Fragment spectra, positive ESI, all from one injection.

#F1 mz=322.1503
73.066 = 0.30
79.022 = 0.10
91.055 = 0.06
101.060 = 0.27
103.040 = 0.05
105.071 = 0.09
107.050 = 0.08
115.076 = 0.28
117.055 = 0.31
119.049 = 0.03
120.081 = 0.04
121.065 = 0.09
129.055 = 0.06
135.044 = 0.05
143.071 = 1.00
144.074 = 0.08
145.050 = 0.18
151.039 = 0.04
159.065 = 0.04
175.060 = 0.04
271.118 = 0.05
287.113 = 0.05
Ion formula probably C13H24NO8+. RT = 333 s.
Peak assignments: 73.066: C4H9O+; 91.055: C7H7+; 101.060: C5H9O2+; 103.040: C4H7O3+; 105.071: C8H9+; 107.050: C7H7O+; 115.076: C6H11O2+; 117.055: C5H9O3+; 121.065: C8H9O+; 129.055: C6H9O3+; 135.044: C8H7O2+; 145.050: C6H9O4+; 159.065: C7H11O4+; 287.113: C13H19O7+ (loss of H2O + NH3)

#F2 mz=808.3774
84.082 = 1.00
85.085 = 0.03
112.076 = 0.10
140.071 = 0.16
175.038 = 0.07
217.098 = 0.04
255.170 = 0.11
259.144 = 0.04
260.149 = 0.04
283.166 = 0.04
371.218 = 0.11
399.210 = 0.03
By mass alone: 140.071 C7H10NO2+, 112.076 C6H10NO+, 84.082 C5H10N+. RT = 334 s

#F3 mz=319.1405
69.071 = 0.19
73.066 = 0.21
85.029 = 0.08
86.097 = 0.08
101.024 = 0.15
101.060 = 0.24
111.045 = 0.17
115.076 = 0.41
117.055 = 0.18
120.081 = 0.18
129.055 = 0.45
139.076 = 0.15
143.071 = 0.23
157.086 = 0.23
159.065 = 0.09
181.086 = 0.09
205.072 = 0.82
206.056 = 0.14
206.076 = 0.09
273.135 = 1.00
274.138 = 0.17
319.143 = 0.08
By mass alone: 129.055 C6H9O3+, 120.081 C8H10N+, 117.055 C5H9O3+, 115.076 C6H11O2+, 111.045 C6H7O2+, 101.060 C5H9O2+, 101.024 C4H5O3+, 86.097 C5H12N+, 85.029 C4H5O2+, 73.066 C4H9O+. Candidate ion formulas, none certain: C15H19N4O4+, score 0.37. RT = 332 s

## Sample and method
Organism or sample type: Fusarium fujikuroi
Instrument: Q Exactive
Study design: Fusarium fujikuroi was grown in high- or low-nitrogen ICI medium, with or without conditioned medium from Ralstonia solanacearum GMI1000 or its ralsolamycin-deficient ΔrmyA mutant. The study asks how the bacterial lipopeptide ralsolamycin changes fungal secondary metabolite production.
This injection: medium: high-nitrogen ICI medium (60 mM NH4NO3); treatment: unconditioned medium control; material: culture extract
Study: Fusarium
